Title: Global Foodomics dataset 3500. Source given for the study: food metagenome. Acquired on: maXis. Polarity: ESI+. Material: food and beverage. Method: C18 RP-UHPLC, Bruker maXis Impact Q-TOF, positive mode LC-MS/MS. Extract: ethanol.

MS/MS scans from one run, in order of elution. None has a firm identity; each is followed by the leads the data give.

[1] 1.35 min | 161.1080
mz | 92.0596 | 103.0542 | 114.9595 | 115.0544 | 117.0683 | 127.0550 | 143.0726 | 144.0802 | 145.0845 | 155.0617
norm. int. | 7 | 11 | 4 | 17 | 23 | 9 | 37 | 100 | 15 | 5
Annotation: Candidate ion formulas, none certain: C10H13N2+ (score 0.84, explains 31%). Top candidate: [M+H]+ of C10H12N2. Assuming C10H13N2+: fragment formulas: 144.0802 C10H10N+, 115.0544 C9H7+, 103.0542 C8H7+.

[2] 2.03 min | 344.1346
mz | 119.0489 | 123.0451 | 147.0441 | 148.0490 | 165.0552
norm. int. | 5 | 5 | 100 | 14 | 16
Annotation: [M+NH4]+ of C15H18O8; a weak lead is Coumaroyl Hexoside, O=C(C=Cc1ccc(O)cc1)OC1OC(CO)C(O)C(O)C1O or something close to it. Class: Cinnamic acids and derivatives. Confidence 0.56.
Possible structures for C15H18O8 [M+NH4]+ (probability): 0.56 Coumaroyl Hexoside, O=C(C=Cc1ccc(O)cc1)OC1OC(CO)C(O)C(O)C1O; 0.05 O=C(C=Cc1ccccc1O)OC1OC(CO)C(O)C(O)C1O; 0.04 O=C(C=Cc1ccc(O)cc1)OCC1OC(O)C(O)C(O)C1O; 0.04 O=C(O)C=Cc1ccc(OC2OC(CO)C(O)C(O)C2O)cc1; 0.31 other
Assigned peaks: 119.0489: C8H7O+; 123.0451: C7H7O2+; 147.0441: C9H7O2+ (loss of C6H15NO6); 165.0552: C9H9O3+ (loss of C6H13NO5)

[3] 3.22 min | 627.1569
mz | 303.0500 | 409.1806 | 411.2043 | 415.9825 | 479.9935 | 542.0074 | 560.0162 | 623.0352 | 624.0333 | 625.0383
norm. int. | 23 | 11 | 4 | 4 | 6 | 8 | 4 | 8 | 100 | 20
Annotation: Best ion formula, uncertain: C27H31O17+. Much of the strong signal is not assigned to this ion.

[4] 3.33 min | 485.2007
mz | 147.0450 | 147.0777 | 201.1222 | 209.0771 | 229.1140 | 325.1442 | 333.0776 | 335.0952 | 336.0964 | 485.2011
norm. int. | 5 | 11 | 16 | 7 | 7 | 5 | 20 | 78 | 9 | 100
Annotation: Best ion formula, uncertain: C22H30N4NaO7+. This ion alone may not settle the call.

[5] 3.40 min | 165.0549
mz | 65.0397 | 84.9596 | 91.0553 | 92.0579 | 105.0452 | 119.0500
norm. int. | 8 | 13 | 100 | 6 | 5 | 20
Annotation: Composition C9H9O3+; not identified further. This scan alone may not settle the call. Confidence 0.98.
Assigned peaks: 65.0397: C5H5+ (loss of C4H4O3); 91.0553: C7H7+ (loss of C2H2O3); 119.0500: C8H7O+ (loss of CH2O2)

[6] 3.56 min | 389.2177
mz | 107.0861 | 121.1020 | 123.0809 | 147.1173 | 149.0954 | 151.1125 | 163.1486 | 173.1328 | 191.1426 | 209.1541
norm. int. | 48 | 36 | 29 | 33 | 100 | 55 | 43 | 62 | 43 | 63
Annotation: Likely formula C19H32O8 ([M+H]+, ion C19H33O8+). Class: Fatty Acyls. Confidence 0.96.
Assigned peaks: 107.0861: C8H11+; 121.1020: C9H13+; 123.0809: C8H11O+; 147.1173: C11H15+; 151.1125: C10H15O+; 163.1486: C12H19+; 173.1328: C13H17+; 191.1426: C13H19O+ (loss of C6H14O7); 209.1541: C13H21O2+ (loss of C6H12O6)

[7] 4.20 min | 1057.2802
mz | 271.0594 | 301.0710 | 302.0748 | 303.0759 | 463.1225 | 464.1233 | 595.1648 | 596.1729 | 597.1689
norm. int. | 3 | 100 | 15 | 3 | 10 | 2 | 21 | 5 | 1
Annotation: Best ion formula, uncertain: C47H54NaO26+. This ion alone may not settle the call. Confidence 0.70.
Assigned peaks: 301.0710: C16H13O6+; 463.1225: C20H24NaO11+

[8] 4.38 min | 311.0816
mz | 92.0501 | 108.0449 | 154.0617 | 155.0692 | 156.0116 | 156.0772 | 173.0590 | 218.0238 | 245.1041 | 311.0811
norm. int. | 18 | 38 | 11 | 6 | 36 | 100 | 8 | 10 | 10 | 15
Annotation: Likely Sulfadimethoxine, COc1cc(NS(=O)(=O)c2ccc(N)cc2)nc(OC)n1 (C12H14N4O4S, [M+H]+). Class: Benzene and substituted derivatives. Confidence 0.79.
Possible structures for C12H14N4O4S [M+H]+ (probability): 0.79 Sulfadimethoxine, COc1cc(NS(=O)(=O)c2ccc(N)cc2)nc(OC)n1; 0.09 sulphamoprine, COc1cc(OC)nc(NS(=O)(=O)c2ccc(N)cc2)n1; 0.05 Sulfadoxine, COc1ncnc(NS(=O)(=O)c2ccc(N)cc2)c1OC; 0.07 other
Assigned peaks: 92.0501: C6H6N+ from *c1ccc(N)cc1; 108.0449: C6H6NO+; 154.0617: C6H8N3O2+ from *Nc1cc(OC)nc(OC)n1; 156.0116: C6H6NO2S+ from *S(=O)(=O)c1ccc(N)cc1; 156.0772: C6H10N3O2+ from *Nc1cc(OC)nc(OC)n1; 218.0238: C6H8N3O4S+ from *S(=O)(=O)Nc1cc(OC)nc(OC)n1; 245.1041: C12H13N4O2+ (loss of H2O2S); 311.0811: C12H15N4O4S+ (precursor)
